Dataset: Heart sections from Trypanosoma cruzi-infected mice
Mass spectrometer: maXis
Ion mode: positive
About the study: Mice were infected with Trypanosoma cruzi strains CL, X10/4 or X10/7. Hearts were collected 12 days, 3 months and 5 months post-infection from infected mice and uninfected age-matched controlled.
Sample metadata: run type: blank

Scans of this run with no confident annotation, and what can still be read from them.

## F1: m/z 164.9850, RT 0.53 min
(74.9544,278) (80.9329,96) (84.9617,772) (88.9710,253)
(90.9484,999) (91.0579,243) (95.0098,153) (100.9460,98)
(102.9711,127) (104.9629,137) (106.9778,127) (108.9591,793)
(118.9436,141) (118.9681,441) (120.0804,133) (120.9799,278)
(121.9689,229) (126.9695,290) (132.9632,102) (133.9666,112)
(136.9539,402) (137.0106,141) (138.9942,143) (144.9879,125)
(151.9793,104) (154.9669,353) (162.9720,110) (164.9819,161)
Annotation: Mass differences fit C2H4 to 136.9539, C2H6O to 118.9436, C2H4O2 to 104.9629.

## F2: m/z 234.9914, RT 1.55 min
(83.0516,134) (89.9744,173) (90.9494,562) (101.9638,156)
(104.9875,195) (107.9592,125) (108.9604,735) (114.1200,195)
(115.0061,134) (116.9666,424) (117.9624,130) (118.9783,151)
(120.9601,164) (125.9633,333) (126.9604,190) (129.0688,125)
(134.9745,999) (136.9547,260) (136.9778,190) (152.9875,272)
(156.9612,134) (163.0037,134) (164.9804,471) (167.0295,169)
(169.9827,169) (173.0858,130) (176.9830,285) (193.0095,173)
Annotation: Tentative formulas, best first: C7H9O5P2+ (58% of fragment height).

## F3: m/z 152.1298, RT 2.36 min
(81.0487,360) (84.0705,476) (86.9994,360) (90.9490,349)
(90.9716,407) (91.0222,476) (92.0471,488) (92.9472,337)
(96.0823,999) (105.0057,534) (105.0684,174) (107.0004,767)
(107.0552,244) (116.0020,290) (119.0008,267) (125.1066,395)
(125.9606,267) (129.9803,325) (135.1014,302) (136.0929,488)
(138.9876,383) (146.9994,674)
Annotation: Unassigned.
